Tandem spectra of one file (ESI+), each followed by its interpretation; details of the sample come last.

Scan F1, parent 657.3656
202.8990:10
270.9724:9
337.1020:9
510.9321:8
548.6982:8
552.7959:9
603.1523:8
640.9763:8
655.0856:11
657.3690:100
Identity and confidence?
Tentative composition C28H58NaO15+. Another ion of the same compound would help confirm this. Elutes at 163 s.

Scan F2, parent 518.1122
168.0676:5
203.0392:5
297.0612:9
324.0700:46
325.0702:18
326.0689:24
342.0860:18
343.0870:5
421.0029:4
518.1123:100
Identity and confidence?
[M+H]+ of C24H21ClFN3O7; a weak lead is 1-hydroxymidazolam beta-glucuronide, O=C(O)C1OC(OCc2ncc3n2-c2ccc(Cl)cc2C(c2ccccc2F)=NC3)C(O)C(O)C1O or something close to it. Class: Benzodiazepines. Elutes at 171 s.
Chance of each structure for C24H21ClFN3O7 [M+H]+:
  1-hydroxymidazolam beta-glucuronide, O=C(O)C1OC(OCc2ncc3n2-c2ccc(Cl)cc2C(c2ccccc2F)=NC3)C(O)C(O)C1O 0.60
  4-hydroxymidazolam beta-glucuronide, Cc1ncc2n1-c1ccc(Cl)cc1C(c1ccccc1F)=NC2OC1OC(C(=O)O)C(O)C(O)C1O 0.05
  other 0.35
Peaks:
  m/z 518.1123 precursor
  m/z 203.0392 C8H9ClFN2O+

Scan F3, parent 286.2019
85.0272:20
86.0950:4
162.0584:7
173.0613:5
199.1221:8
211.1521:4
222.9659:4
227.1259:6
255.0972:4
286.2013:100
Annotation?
Tentative composition C15H28NO4+. Elutes at 173 s.

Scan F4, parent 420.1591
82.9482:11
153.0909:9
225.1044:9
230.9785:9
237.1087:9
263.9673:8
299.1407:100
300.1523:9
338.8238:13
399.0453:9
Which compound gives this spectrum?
C20H26N3O5S+; most likely C20H25N3O5S as [M+H]+. No structure assigned. A better scan would help confirm this. Elutes at 181 s.
Peaks:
  m/z 225.1044 C11H17N2OS+
  m/z 153.0909 C9H13O2+

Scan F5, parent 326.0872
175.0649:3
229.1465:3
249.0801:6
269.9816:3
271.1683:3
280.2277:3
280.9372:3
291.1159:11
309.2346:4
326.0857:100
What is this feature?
Tentatively Midazolam, Cc1ncc2n1-c1ccc(Cl)cc1C(c1ccccc1F)=NC2 (C18H13ClFN3, [M+H]+). Elutes at 183 s.

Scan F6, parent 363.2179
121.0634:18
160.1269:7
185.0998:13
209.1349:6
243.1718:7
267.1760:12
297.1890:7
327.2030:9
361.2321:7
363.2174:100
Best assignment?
[M+H]+ of C21H30O5; a weak lead is Hydrocortisone, CC12CCC(=O)C=C1CCC1C2C(O)CC2(C)C1CCC2(O)C(=O)CO or something close to it. Elutes at 187 s.

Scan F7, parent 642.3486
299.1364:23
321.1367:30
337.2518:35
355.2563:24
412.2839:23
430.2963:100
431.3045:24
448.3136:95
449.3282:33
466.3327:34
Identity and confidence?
Tentative composition C32H52NO12+. Elutes at 192 s.
Chance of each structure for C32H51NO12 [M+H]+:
  CC(CCC(=O)NCC(=O)O)C1CCC2C3C(O)CC4CC(OC5OC(C(=O)O)C(O)C(O)C5O)CCC4(C)C3CC(O)C12C 0.14
  CC(CCC(=O)NCC(=O)O)C1CCC2C3CCC4CC(OC5OC(C(=O)O)C(O)C(O)C5O)CC(O)C4(C)C3CC(O)C12C 0.05
  other 0.81
Peaks:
  m/z 430.2963 C26H40NO4+
  m/z 412.2839 C26H38NO3+
  m/z 337.2518 C24H33O+

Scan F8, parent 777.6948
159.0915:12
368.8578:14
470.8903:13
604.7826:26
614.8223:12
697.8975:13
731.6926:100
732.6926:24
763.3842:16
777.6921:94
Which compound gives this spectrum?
Tentative composition C47H94NaO6+. A better scan would help confirm this. Elutes at 203 s.

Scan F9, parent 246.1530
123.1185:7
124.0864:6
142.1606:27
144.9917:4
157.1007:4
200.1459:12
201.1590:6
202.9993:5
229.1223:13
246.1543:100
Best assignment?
Mass differences fit CH2O2 to 200.1459. Elutes at 204 s.

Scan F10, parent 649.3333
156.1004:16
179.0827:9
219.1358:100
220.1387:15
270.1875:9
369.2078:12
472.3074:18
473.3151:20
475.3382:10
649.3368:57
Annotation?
Tentative composition C32H51NNaO11+. The selected precursor is its M+1 isotope peak. Elutes at 205 s.

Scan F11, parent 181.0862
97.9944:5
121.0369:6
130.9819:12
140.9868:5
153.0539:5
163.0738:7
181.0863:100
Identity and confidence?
Composition C10H13O3+; not identified further. A better scan would help confirm this. Elutes at 206 s.

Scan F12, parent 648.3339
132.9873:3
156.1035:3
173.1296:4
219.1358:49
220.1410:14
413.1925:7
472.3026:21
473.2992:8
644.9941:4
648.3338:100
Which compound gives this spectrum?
Tentative composition C32H51NNaO11+. A better scan would help confirm this. Elutes at 206 s.
Peaks:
  m/z 648.3338 precursor
  m/z 413.1925 C22H30NaO6+

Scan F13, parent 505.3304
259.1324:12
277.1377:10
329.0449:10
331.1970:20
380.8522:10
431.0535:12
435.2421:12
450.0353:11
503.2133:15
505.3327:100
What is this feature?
Tentative composition C24H50NaO9+. Another ion of the same compound would help confirm this. Elutes at 215 s.

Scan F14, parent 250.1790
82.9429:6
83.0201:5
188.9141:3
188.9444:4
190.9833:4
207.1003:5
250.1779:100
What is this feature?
Tentative composition C15H24NO2+. A better scan would help confirm this. Elutes at 216 s.

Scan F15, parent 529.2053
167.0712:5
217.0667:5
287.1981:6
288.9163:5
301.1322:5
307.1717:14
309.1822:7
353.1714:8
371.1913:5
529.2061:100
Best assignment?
Tentative composition C26H34NaO10+. A better scan would help confirm this. Elutes at 218 s.

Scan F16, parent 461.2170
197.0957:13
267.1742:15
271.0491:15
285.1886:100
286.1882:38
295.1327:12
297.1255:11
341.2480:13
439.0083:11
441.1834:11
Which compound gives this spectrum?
Composition C25H33O8+; not identified further. A better scan would help confirm this. Elutes at 218 s.

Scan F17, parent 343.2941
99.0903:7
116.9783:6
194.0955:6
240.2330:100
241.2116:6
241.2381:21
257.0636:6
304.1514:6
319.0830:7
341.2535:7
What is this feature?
Tentative composition C19H39N2O3+. Elutes at 219 s.
Peaks:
  m/z 240.2330 C15H30NO+
  m/z 99.0903 C5H11N2+

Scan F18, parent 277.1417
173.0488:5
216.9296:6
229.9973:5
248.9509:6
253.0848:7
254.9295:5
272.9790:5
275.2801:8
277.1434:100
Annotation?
Tentative composition C16H21O4+. A better scan would help confirm this. Elutes at 219 s.

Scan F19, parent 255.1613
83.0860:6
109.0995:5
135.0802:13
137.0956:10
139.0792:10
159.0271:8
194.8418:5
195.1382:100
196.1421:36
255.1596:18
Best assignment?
Tentative composition C14H23O4+. A better scan would help confirm this. Elutes at 220 s.
Peaks:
  m/z 255.1596 precursor
  m/z 195.1382 C12H19O2+ loss of C2H4O2
  m/z 137.0956 C9H13O+
  m/z 135.0802 C9H11O+
  m/z 109.0995 C8H13+
  m/z 83.0860 C6H11+

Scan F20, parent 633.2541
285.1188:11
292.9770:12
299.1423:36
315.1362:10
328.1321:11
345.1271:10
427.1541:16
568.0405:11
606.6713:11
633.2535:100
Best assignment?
Tentative composition C33H37N4O9+. This spectrum alone may not be enough to confirm it. Elutes at 221 s.
Peaks:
  m/z 633.2535 precursor
  m/z 427.1541 C27H23O5+

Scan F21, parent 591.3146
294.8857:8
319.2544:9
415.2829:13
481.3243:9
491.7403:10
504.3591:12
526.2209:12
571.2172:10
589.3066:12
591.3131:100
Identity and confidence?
Tentative composition C30H48NaO10+. A better scan would help confirm this. Elutes at 222 s.

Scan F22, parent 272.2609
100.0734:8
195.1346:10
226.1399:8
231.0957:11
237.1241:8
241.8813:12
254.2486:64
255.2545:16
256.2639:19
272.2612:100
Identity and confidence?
Ranked ion formulas (unconfirmed): C16H34NO2+ (score 0.45, explains 36%). Mass differences fit H2O to 254.2486. Elutes at 225 s.

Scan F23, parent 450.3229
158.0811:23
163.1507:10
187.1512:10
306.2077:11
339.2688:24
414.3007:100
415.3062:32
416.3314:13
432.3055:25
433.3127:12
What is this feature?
C26H44NO5+; most likely C26H43NO5 as [M+H]+. No structure assigned. Class: Steroids and steroid derivatives. Elutes at 226 s.
Chance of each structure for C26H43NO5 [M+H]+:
  glycodeoxycholic acid, CC(CCC(=O)NCC(=O)O)C1CCC2C3CCC4CC(O)CCC4(C)C3CC(O)C12C 0.26
  Glycohyodeoxycholic acid, CC(CCC(=O)NCC(=O)O)C1CCC2C3CC(O)C4CC(O)CCC4(C)C3CCC12C 0.04
  other 0.70
Peaks:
  m/z 432.3055 C26H42NO4+ loss of H2O
  m/z 414.3007 C26H40NO3+ loss of 2 H2O
  m/z 339.2688 C24H35O+
  m/z 306.2077 C18H28NO3+
  m/z 158.0811 C7H12NO3+

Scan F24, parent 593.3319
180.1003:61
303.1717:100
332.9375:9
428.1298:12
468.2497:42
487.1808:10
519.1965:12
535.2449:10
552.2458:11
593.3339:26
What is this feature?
C33H45N4O6+; most likely C33H44N4O6 as [M+H]+. No structure assigned. Class: Tetrapyrroles and derivatives. Elutes at 227 s.
Chance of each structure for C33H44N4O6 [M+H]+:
  Urobilinogen, CCC1=C(C)C(Cc2[nH]c(Cc3[nH]c(CC4NC(=O)C(C)=C4CC)c(C)c3CCC(=O)O)c(CCC(=O)O)c2C)NC1=O 0.46
  CCC1=C(C)C(Cc2[nH]c(Cc3[nH]c(CC4NC(=O)C(CC)=C4C)c(C)c3CCC(=O)O)c(CCC(=O)O)c2C)NC1=O 0.04
  CCC1=C(C)C(Cc2[nH]c(Cc3[nH]c(C=C4NC(=O)C(C)C4CC)c(C)c3CCC(=O)O)c(CCC(=O)O)c2C)NC1=O 0.03
  other 0.47
Peaks:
  m/z 593.3339 precursor
  m/z 180.1003 C10H14NO2+

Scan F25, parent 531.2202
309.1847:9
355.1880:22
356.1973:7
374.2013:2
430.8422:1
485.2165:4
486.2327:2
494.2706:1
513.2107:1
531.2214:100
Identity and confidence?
C26H36NaO10+; most likely C26H36O10 as [M+Na]+. No structure assigned. Elutes at 227 s.
Peaks:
  m/z 531.2214 precursor
  m/z 513.2107 C26H34NaO9+ loss of H2O
  m/z 485.2165 C25H34NaO8+ loss of CH2O2
  m/z 309.1847 C21H25O2+

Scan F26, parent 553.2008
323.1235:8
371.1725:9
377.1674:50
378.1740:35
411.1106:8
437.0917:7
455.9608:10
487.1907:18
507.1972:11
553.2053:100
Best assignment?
Ranked ion formulas (unconfirmed): C25H33N2O12+ (score 0.23, explains 83%); C29H33N2O7S+ (score 0.15, explains 83%). Mass differences fit CH2O2 to 507.1972, C6H8O6 to 377.1674. Elutes at 228 s.

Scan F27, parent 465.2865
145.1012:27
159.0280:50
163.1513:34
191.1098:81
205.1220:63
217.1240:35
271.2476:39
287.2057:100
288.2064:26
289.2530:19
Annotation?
Tentative composition C26H41O7+. A better scan would help confirm this. Elutes at 230 s.

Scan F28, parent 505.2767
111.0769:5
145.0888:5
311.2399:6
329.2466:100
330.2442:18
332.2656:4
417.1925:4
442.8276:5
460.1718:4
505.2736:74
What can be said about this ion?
Tentative composition C26H42NaO8+. A better scan would help confirm this. Elutes at 231 s.
Peaks:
  m/z 505.2736 precursor
  m/z 111.0769 C5H12NaO+

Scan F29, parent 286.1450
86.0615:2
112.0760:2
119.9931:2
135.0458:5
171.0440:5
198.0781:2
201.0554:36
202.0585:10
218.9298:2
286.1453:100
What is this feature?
Composition C17H20NO3+; not identified further. Class: Benzodioxoles. A better scan would help confirm this. Elutes at 236 s.
Peaks:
  m/z 286.1453 precursor
  m/z 201.0554 C12H9O3+ loss of C5H11N
  m/z 171.0440 C11H7O2+
  m/z 112.0760 C6H10NO+

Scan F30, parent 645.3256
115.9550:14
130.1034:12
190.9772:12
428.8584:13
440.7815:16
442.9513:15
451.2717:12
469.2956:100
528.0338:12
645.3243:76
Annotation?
Tentative composition C33H50NaO11+. A better scan would help confirm this. Elutes at 237 s.
Peaks:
  m/z 645.3243 precursor
  m/z 451.2717 C25H39O7+
  m/z 190.9772 C3H4NaO8+

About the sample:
Species: Homo sapiens
Instrument: maXis
Study: DrugMetabolism
Keywords: fecal, urine, skin, healthy subjects, drug metabolism
